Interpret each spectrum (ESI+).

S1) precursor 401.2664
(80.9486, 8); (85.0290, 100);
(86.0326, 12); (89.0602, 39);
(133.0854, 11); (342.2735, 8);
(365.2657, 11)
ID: Tentatively the lipid MG 20:4 (C23H38O4, [M+Na]+). Confidence 0.55. RT 2.5 min.
Assigned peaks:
m/z 85.0290 C4H5O2+

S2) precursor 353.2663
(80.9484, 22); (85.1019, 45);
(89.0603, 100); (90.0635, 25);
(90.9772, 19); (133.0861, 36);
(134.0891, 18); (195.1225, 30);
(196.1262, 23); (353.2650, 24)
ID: By mass alone: 133.0861 C6H13O3+, 89.0603 C4H9O2+, 85.1019 C6H13+. Commonly read as 133.0861 (polyethylene glycol unit), 89.0603 (polyethylene glycol unit), though other structures fit. Formula: undetermined. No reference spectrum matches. RT 2.3 min.

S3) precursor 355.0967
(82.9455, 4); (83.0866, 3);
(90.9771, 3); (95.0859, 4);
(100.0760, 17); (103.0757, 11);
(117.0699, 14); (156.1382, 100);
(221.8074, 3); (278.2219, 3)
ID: By mass alone: 117.0699 C9H9+, 103.0757 C5H11O2+, 100.0760 C5H10NO+. Formula: undetermined. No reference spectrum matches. RT 2.4 min.

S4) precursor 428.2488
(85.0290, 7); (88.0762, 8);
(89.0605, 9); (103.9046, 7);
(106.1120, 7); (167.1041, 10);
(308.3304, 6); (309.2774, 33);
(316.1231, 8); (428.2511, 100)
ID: By mass alone: 89.0605 C4H9O2+, 88.0762 C4H10NO+, 85.0290 C4H5O2+. Commonly read as 89.0605 (polyethylene glycol unit), though other structures fit. Formula: undetermined. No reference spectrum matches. RT 2.5 min.

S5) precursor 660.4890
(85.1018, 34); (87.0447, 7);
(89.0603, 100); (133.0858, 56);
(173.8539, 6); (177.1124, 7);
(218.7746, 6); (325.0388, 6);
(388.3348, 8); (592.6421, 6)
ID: [M+NH4]+ of C32H66O12; a weak lead is CCCCCCCCCCOCCOCCOCCOCCOCCOCCOCCOCCOCCOCCOCCO or something close to it. Likely class: Organooxygen compounds. Confidence 0.52. RT 2.8 min.
Assigned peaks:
m/z 177.1124 C8H17O4+
m/z 133.0858 C6H13O3+
m/z 89.0603 C4H9O2+
m/z 87.0447 C4H7O2+
m/z 85.1018 C6H13+
Structure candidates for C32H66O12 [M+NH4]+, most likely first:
CCCCCCCCCCOCCOCCOCCOCCOCCOCCOCCOCCOCCOCCOCCO, p=0.35
something else, p=0.65

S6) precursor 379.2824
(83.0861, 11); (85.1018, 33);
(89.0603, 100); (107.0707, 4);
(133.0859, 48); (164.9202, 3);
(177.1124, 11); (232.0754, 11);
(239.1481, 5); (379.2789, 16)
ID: By mass alone: 89.0603 C4H9O2+, 85.1018 C6H13+, 83.0861 C6H11+. Commonly read as 89.0603 (polyethylene glycol unit), though other structures fit. Formula: undetermined. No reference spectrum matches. RT 2.6 min.

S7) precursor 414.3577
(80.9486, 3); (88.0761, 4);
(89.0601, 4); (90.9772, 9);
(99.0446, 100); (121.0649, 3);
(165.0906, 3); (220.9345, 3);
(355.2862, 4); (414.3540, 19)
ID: Tentative composition C24H48NO4+. Confidence 0.76. RT 2.6 min.
Assigned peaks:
m/z 99.0446 C5H7O2+
m/z 88.0761 C4H10NO+

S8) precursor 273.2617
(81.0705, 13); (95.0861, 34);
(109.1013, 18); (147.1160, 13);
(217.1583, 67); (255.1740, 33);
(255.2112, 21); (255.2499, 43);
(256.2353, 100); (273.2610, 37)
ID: Ion formula C16H34NO2+; adduct and structure open. The selected precursor is its M+1 isotope peak. RT 2.4 min.

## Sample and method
Organism: Homo sapiens
Acquired on: Exactive (Thermo Scientific)
Study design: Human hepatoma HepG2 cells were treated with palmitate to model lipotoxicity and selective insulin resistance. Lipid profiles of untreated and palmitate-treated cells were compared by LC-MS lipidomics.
Strain: HepG2
Extract: chloroform/methanol
Treatment: palmitate
Material: hepatoma cells
Data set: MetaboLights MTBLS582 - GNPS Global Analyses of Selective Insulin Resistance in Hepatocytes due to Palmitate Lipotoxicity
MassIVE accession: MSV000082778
